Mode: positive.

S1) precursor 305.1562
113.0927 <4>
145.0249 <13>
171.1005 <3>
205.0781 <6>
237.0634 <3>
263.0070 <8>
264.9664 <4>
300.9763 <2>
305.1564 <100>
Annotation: Best ion formula, uncertain: C12H26NaO7+. This ion alone may not settle the call. Eluted at 1.5 min.

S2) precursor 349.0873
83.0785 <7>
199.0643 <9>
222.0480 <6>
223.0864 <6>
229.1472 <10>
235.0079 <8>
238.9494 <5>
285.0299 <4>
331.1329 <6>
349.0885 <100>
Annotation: Best ion formula, uncertain: C15H18NaO8+. This scan alone may not settle the call. Eluted at 1.5 min.

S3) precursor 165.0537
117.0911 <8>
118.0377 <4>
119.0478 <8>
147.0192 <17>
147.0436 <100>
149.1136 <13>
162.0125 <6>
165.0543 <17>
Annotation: The ion is C9H9O3+. This scan alone may not settle the call. Eluted at 1.5 min.
Assigned peaks: 119.0478 C8H7O+ loss of CH2O2 | 147.0436 C9H7O2+ loss of H2O | 165.0543 C9H9O3+ precursor

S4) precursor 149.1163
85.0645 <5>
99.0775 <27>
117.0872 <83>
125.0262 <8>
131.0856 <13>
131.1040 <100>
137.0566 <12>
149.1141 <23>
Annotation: The ion is C7H17O3+. This scan alone may not settle the call. Eluted at 1.6 min.

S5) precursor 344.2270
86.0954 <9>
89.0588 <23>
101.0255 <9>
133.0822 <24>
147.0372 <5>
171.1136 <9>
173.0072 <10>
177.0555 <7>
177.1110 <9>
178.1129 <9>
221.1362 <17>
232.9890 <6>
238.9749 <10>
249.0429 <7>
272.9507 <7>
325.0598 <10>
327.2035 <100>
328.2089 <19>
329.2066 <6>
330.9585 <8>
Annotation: The ion is C14H34NO8+. This scan alone may not settle the call. Eluted at 1.6 min.

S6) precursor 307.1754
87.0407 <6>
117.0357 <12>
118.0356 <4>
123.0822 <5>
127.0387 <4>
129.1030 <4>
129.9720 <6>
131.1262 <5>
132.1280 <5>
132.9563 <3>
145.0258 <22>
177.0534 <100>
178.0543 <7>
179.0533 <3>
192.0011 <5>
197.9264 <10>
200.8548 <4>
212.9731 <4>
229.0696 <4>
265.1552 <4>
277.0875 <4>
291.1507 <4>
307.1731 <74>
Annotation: Tentatively Feruloyl agmatine, COc1cc(C=CC(=O)NCCCCNC(=N)N)ccc1O (C15H22N4O3, [M+H]+). This scan alone may not settle the call. Eluted at 1.7 min.
Candidates for C15H22N4O3 [M+H]+, with the chance of each: 0.59 Feruloyl agmatine, COc1cc(C=CC(=O)NCCCCNC(=N)N)ccc1O | 0.03 COc1cc(C=CC(=O)NC(N)=NCCCCN)ccc1O | 0.38 not listed
Assigned peaks: 127.0387 C6H7O3+ loss of C9H16N4 | 177.0534 C10H9O3+ loss of C5H14N4 | 265.1552 C14H21N2O3+ loss of CH2N2 | 307.1731 C15H23N4O3+ precursor

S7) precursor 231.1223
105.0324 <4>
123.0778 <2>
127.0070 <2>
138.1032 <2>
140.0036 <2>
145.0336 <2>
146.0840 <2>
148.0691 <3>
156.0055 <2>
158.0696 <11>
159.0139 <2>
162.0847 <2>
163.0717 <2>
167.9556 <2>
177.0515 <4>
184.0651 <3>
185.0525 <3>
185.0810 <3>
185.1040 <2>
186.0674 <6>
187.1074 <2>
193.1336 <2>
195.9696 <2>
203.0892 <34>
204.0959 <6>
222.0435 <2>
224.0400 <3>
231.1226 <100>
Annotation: Best ion formula, uncertain: C12H15N4O+. This scan alone may not settle the call. Eluted at 1.7 min.

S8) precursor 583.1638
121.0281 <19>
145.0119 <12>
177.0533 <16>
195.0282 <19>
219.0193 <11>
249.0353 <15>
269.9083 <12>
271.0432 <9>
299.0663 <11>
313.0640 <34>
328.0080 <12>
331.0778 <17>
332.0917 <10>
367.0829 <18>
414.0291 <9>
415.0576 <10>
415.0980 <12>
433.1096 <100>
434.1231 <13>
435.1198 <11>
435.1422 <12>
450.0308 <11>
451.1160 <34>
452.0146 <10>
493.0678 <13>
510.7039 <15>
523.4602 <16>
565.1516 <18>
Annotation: Best ion formula, uncertain: C26H31O15+. Eluted at 1.8 min.
Assigned peaks: 121.0281 C7H5O2+ | 145.0119 C5H5O5+ | 177.0533 C10H9O3+ | 195.0282 C9H7O5+ | 271.0432 C11H11O8+ | 331.0778 C17H15O7+ | 367.0829 C13H19O12+ | 415.0980 C21H19O9+ loss of C5H12O6 | 433.1096 C21H21O10+ loss of C5H10O5 | 435.1422 C25H23O7+ loss of CH8O8 | 565.1516 C26H29O14+ loss of H2O

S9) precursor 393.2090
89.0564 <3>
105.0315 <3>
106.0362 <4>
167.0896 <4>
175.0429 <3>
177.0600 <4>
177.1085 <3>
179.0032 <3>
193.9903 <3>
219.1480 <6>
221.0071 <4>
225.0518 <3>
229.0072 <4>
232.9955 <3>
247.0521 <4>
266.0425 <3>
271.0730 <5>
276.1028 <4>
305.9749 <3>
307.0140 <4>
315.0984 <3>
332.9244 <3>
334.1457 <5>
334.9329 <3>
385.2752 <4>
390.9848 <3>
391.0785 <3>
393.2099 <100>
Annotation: Best ion formula, uncertain: C16H34NaO9+. This ion alone may not settle the call. Eluted at 1.8 min.

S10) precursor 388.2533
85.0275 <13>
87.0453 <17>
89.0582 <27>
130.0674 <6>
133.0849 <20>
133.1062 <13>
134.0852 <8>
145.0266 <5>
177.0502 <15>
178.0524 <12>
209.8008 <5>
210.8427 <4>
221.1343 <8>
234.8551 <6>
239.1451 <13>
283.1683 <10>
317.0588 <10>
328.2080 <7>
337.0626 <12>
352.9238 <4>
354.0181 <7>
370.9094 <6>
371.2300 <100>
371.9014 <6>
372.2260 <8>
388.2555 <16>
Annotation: The ion is C16H38NO9+. This scan alone may not settle the call. Eluted at 1.8 min.

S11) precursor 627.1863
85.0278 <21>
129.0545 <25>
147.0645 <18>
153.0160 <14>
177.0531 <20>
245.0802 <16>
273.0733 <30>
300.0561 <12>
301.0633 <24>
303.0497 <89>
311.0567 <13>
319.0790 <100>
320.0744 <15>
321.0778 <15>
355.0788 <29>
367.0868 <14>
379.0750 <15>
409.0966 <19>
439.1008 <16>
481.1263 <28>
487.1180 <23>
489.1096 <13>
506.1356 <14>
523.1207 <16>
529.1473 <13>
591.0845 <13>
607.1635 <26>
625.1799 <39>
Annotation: The ion is C28H35O16+. This scan alone may not settle the call. Eluted at 1.9 min.
Candidates for C28H34O16 [M+H]+, with the chance of each: 0.11 COc1cc(O)c(C2CC(=O)c3c(O)cc(OC4OC(COC5OC(C)C(O)C(O)C5O)C(O)C(O)C4O)cc3O2)cc1O | 0.09 COc1ccc(C2Oc3cc(OC4OC(CO)C(O)C(O)C4OC4OC(C)C(O)C(O)C4O)cc(O)c3C(=O)C2O)cc1O | 0.04 COc1cc(C2Oc3cc(O)cc(O)c3C=C2OC2OC(COC3OC(C)C(O)C(O)C3O)C(O)C(O)C2O)cc(O)c1O | 0.76 not listed
Assigned peaks: 85.0278 C4H5O2+ | 129.0545 C6H9O3+ | 147.0645 C6H11O4+ | 177.0531 C10H9O3+ | 245.0802 C14H13O4+ | 273.0733 C15H13O5+ | 303.0497 C15H11O7+ | 311.0567 C17H11O6+ | 319.0790 C16H15O7+ | 355.0788 C19H15O7+ | 367.0868 C13H19O12+ | 409.0966 C15H21O13+ | 523.1207 C27H23O11+ loss of CH12O5

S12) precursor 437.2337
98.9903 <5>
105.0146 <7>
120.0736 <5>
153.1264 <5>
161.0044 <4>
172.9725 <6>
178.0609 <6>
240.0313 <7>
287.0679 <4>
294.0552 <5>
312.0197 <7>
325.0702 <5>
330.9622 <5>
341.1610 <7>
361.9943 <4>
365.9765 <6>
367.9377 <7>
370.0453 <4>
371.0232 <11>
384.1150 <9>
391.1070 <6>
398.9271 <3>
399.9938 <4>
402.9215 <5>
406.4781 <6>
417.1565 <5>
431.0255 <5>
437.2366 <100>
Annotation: Best ion formula, uncertain: C18H38NaO10+. This ion alone may not settle the call. Eluted at 1.9 min.

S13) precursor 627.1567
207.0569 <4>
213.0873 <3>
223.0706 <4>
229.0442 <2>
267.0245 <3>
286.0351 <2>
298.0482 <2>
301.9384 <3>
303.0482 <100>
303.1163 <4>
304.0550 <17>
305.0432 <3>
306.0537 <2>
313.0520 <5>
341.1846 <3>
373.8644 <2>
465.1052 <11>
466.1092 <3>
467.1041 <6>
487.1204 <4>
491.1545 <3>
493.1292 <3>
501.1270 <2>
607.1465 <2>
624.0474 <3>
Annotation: Ion C27H31O17+, likely [M+H]+ of C27H30O17; structure open. Class: Flavonoids. Eluted at 2.0 min.
Candidates for C27H30O17 [M+H]+, with the chance of each: 0.41 q-Gal-glu, O=c1c(OC2OC(CO)C(O)C(O)C2O)c(-c2ccc(O)c(O)c2)oc2cc(OC3OC(CO)C(O)C(O)C3O)cc(O)c12 | 0.08 Quercetin-3,4'-O-di-beta-glucoside, O=c1c(OC2OC(CO)C(O)C(O)C2O)c(-c2ccc(OC3OC(CO)C(O)C(O)C3O)c(O)c2)oc2cc(O)cc(O)c12 | 0.07 Linocinamarin, O=c1c(OC2OC(CO)C(O)C(O)C2O)c(-c2ccc(O)cc2)oc2c(OC3OC(CO)C(O)C(O)C3O)c(O)cc(O)c12 | 0.04 Quercetin 3-gentiobioside, O=c1c(OC2OC(COC3OC(CO)C(O)C(O)C3O)C(O)C(O)C2O)c(-c2ccc(O)c(O)c2)oc2cc(O)cc(O)c12 | 0.40 not listed
Assigned peaks: 303.0482 C15H11O7+ | 313.0520 C13H13O9+ | 467.1041 C17H23O15+ loss of C10H8O2

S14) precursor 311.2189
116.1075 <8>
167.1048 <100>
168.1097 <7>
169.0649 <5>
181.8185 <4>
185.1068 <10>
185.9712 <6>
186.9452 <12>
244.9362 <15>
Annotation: Best ion formula, uncertain: C16H32NaO4+. This scan alone may not settle the call. Eluted at 2.2 min.

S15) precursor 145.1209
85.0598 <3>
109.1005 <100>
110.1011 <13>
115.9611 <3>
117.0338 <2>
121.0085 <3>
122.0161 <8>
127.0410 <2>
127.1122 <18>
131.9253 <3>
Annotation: Ion C8H17O2+, likely [M+H]+ of C8H16O2; structure open. This scan alone may not settle the call. Eluted at 2.2 min.
Assigned peaks: 109.1005 C8H13+ loss of 2 H2O | 127.1122 C8H15O+ loss of H2O

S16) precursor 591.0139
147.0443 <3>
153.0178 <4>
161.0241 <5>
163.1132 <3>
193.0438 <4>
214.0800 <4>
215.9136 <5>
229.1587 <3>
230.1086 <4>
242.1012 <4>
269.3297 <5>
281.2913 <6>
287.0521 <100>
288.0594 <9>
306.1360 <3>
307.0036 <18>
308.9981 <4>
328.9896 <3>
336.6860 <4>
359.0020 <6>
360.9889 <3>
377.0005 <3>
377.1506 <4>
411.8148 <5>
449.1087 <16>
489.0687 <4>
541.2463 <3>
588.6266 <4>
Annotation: The ion is C20H18Cl2N8NaO4S2+. This scan alone may not settle the call. Eluted at 2.3 min.
Candidates for C10H9ClN4O2S [2M+Na]+, with the chance of each: 0.30 Sulfachloropyridazine, Nc1ccc(S(=O)(=O)Nc2ccc(Cl)nn2)cc1 | 0.12 Sulfaclozine, Nc1ccc(S(=O)(=O)Nc2cncc(Cl)n2)cc1 | 0.58 not listed

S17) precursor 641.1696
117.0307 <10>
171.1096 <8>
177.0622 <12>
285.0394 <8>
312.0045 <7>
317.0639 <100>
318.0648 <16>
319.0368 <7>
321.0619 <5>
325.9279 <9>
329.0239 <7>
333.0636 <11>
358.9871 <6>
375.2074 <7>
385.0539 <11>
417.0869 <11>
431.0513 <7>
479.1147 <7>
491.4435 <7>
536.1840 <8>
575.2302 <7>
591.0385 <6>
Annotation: [M+H]+ of C28H32O17; a weak lead is Isorhamnetin-3,7-di-O-glucoside, COc1cc(-c2oc3cc(OC4OC(CO)C(O)C(O)C4O)cc(O)c3c(=O)c2OC2OC(CO)C(O)C(O)C2O)ccc1O or something close to it. Class: Flavonoids. Eluted at 2.3 min.
Assigned peaks: 285.0394 C15H9O6+ | 317.0639 C16H13O7+ | 321.0619 C15H13O8+ | 333.0636 C9H17O13+ | 358.9871 C12H7O13+ | 385.0539 C19H13O9+ | 417.0869 C13H21O15+ | 479.1147 C22H23O12+ loss of C6H10O5

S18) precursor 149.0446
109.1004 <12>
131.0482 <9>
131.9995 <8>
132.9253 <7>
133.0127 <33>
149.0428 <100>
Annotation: Best ion formula, uncertain: C5H9O5+. Eluted at 2.4 min.

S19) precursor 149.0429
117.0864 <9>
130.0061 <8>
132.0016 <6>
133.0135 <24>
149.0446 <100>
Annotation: Ion C5H9O5+, likely [M+H]+ of C5H8O5; structure open. This scan alone may not settle the call. Eluted at 2.4 min.
Candidates for C5H8O5 [M+H]+, with the chance of each: 0.13 Ribono-1,4-lactone, O=C1OC(CO)C(O)C1O | 0.87 not listed
Assigned peaks: 133.0135 C4H5O5+ loss of CH4 | 149.0446 C5H9O5+ precursor

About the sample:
Species: Citrus sinensis
MS platform: maXis 4G
Study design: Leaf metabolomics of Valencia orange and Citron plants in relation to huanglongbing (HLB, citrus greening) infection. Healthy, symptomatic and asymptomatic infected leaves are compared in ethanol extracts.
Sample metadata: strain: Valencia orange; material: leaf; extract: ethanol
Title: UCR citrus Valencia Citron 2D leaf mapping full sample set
